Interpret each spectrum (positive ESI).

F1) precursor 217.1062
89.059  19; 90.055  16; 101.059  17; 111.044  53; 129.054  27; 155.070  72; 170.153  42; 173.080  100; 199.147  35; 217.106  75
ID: Ion C10H17O5+, likely [M+H]+ of C10H16O5; structure open. Confidence 0.80. It comes off at 134 s.
Ranked candidates for C10H16O5 [M+H]+: 21% Lactone G (AA-DEG), O=C1CCCCC(=O)OCCOCCO1; 4% 1,2,7-trioxacyclotridecane-8,13-dione, O=C1CCCCC(=O)OOCCCCO1; 75% something else
Peak assignments: 217.106 = C10H17O5+ (precursor); 173.080 = C8H13O4+ (C2H4O lost); 155.070 = C8H11O3+ (C2H6O2 lost); 129.054 = C6H9O3+ (C4H8O2 lost); 111.044 = C6H7O2+; 101.059 = C5H9O2+; 89.059 = C4H9O2+

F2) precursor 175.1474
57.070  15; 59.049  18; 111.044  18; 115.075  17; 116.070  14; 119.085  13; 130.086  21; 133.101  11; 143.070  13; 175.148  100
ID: Ion formula C13H19+; adduct and structure open. May be an in-source fragment. It comes off at 134 s.

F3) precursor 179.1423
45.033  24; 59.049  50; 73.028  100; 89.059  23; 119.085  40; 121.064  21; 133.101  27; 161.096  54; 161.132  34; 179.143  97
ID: Ion C12H19O+, likely [M+H]+ of C12H18O; structure open. Confidence 0.92. It comes off at 135 s.
Peak assignments: 179.143 = C12H19O+ (precursor); 161.132 = C12H17+ (H2O lost); 121.064 = C8H9O+ (C4H10 lost); 119.085 = C9H11+ (C3H8O lost); 59.049 = C3H7O+; 45.033 = C2H5O+

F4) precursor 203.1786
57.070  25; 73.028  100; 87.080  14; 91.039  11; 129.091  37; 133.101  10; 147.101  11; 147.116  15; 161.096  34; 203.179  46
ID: Ion formula probably C15H23+. Some main peaks are unassigned, so the spectrum may be mixed. It comes off at 139 s.

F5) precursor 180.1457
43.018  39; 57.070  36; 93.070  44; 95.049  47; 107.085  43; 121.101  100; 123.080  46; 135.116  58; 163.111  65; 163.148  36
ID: Ion C12H19O+, likely [M+H]+ of C12H18O; structure open. The selected precursor is its M+1 isotope peak. Confidence 0.76. It comes off at 139 s.

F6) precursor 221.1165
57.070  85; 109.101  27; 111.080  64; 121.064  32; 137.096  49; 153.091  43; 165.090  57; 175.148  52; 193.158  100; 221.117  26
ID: Ion C13H17O3+, likely [M+H]+ of C13H16O3; structure open. Confidence 0.85. It comes off at 139 s.
Peak assignments: 221.117 = C13H17O3+ (precursor); 165.090 = C10H13O2+ (C3H4O lost); 153.091 = C9H13O2+ (C4H4O lost); 137.096 = C9H13O+ (C4H4O2 lost); 121.064 = C8H9O+; 111.080 = C7H11O+; 109.101 = C8H13+; 57.070 = C4H9+

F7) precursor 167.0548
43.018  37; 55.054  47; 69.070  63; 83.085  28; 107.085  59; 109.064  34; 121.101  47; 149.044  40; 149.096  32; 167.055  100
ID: Mass differences fit H2O to 149.044. Low-mass fragments fit 149.044 C5H9O5+, 43.018 C2H3O+. It comes off at 139 s.

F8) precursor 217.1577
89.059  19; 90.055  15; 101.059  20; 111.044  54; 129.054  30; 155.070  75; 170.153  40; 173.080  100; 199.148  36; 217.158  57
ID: Ion formula probably C15H21O+. Some main peaks are unassigned, so the spectrum may be mixed. It comes off at 141 s.

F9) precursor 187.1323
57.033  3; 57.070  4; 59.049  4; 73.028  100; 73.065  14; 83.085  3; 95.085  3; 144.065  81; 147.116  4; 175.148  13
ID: Ion formula probably C10H19O3+. Confidence 0.72. It comes off at 141 s.
Peak assignments: 73.065 = C4H9O+; 73.028 = C3H5O2+

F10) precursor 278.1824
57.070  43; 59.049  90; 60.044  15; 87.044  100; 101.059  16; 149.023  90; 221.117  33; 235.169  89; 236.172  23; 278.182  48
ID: Ion formula probably C17H25O3+. The selected precursor is its M+1 isotope peak. Confidence 0.72. It comes off at 145 s.

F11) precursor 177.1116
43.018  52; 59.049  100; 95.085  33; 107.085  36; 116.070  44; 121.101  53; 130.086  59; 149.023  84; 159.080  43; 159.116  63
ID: Ion C8H17O4+, likely [M+H]+ of C8H16O4; structure open. It comes off at 146 s.

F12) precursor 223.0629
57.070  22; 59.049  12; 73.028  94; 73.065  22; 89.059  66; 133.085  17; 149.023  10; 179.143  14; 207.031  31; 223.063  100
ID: Low-mass fragments fit 89.059 C4H9O2+, 73.065 C4H9O+, 73.028 C3H5O2+, 59.049 C3H7O+, 57.070 C4H9+. It comes off at 147 s.

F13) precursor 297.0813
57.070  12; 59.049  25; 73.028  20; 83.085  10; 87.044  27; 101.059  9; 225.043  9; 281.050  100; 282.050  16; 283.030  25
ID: Low-mass fragments fit 101.059 C5H9O2+, 87.044 C4H7O2+, 83.085 C6H11+, 73.028 C3H5O2+, 59.049 C3H7O+, 57.070 C4H9+. It comes off at 147 s.

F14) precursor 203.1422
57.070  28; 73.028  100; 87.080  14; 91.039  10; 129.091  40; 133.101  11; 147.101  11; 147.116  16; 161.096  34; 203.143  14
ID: Ion formula C14H19O+; adduct and structure open. It comes off at 147 s.

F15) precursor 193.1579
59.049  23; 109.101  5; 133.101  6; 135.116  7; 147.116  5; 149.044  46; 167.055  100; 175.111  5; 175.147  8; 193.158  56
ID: Ion C13H21O+, likely [M+H]+ of C13H20O; structure open. Some main peaks are unassigned, so the spectrum may be mixed. It comes off at 148 s.

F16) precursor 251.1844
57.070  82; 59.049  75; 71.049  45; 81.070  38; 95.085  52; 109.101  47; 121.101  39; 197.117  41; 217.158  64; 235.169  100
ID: Ion formula probably C12H27O5+. Confidence 0.54. It comes off at 148 s.
Peak assignments: 121.101 = C9H13+; 109.101 = C8H13+; 95.085 = C7H11+; 81.070 = C6H9+; 71.049 = C4H7O+; 59.049 = C3H7O+; 57.070 = C4H9+

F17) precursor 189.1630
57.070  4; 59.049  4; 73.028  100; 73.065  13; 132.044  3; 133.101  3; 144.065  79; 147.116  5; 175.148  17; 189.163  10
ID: Ion formula probably C14H21+. This spectrum alone may not be enough to confirm it. Some main peaks are unassigned, so the spectrum may be mixed. It comes off at 149 s.

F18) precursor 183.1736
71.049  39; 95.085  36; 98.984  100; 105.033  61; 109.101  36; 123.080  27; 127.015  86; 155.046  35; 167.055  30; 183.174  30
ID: Ion C12H23O+, likely [M+H]+ of C12H22O; structure open. It comes off at 149 s.

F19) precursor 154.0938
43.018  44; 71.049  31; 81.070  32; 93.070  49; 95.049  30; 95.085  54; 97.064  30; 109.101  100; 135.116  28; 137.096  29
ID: Ion formula probably C9H13O2+. The selected precursor is its M+1 isotope peak. Confidence 0.79. It comes off at 150 s.

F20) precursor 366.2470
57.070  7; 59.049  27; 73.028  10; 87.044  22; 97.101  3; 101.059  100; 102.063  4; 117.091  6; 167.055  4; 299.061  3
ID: Ion C17H36NO7+, likely [M+NH4]+ of C17H32O7; structure open. Confidence 0.80. It comes off at 150 s.
Peak assignments: 167.055 = C5H11O6+; 117.091 = C6H13O2+; 101.059 = C5H9O2+; 87.044 = C4H7O2+; 73.028 = C3H5O2+; 59.049 = C3H7O+; 57.070 = C4H9+

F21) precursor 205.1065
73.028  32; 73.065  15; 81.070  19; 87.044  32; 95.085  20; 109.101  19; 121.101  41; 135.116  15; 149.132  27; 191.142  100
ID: Ion formula C9H17O5+; adduct and structure open. This ion alone may not settle the call. It comes off at 151 s.

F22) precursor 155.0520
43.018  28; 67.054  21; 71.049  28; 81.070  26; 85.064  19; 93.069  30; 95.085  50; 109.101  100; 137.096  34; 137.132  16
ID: Ion formula probably C8H11OS+. Confidence 0.80. It comes off at 151 s.
Peak assignments: 95.085 = C7H11+ (COS lost); 93.069 = C7H9+ (CH2OS lost); 85.064 = C5H9O+ (C3H2S lost); 81.070 = C6H9+ (C2H2OS lost); 71.049 = C4H7O+ (C4H4S lost); 67.054 = C5H7+ (C3H4OS lost); 43.018 = C2H3O+

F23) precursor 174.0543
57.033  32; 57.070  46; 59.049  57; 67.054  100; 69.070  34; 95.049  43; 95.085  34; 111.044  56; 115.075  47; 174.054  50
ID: Ion formula probably C10H8NO2+. It comes off at 152 s.

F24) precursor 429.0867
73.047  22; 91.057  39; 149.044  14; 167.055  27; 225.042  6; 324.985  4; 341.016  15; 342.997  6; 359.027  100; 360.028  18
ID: Reads as siloxane background ion. Confidence 0.95. It comes off at 152 s.

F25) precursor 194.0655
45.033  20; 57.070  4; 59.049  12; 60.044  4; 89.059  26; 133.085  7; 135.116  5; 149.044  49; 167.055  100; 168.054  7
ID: Likely magnesium adduct ion: MgC8H12NO3+. Confidence 0.85. It comes off at 152 s.

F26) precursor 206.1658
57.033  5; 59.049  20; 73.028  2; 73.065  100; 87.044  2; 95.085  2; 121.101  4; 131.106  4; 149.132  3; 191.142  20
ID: No annotation. It comes off at 152 s.

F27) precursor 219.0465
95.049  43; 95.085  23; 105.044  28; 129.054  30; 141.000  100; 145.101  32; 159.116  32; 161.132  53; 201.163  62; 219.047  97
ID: [M+H]+ of C12H10O2S: Diphenylsulfone, O=S(=O)(c1ccccc1)c1ccccc1. It comes off at 153 s.

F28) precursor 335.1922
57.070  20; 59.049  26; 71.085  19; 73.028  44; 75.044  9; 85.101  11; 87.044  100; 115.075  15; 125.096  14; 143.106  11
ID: Low-mass fragments fit 143.106 C8H15O2+, 125.096 C8H13O+, 115.075 C6H11O2+, 87.044 C4H7O2+, 85.101 C6H13+, 75.044 C3H7O2+, 73.028 C3H5O2+, 71.085 C5H11+, 59.049 C3H7O+, 57.070 C4H9+. It comes off at 153 s.

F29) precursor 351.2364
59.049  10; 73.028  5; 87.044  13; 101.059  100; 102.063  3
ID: Ion C17H35O7+, likely [M+H]+ of C17H34O7; structure open. Confidence 0.77. It comes off at 153 s.
Peak assignments: 101.059 = C5H9O2+; 87.044 = C4H7O2+; 73.028 = C3H5O2+; 59.049 = C3H7O+

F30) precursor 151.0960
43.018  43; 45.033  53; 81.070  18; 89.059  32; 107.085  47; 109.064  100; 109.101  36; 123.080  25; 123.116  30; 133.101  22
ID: Ion C6H15O4+, likely [M+H]+ of C6H14O4; structure open. Some main peaks are unassigned, so the spectrum may be mixed. It comes off at 153 s.

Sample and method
Source: Archangium primigenium
Instrument: Orbitrap Fusion
Method: Orbitrap Fusion
Project: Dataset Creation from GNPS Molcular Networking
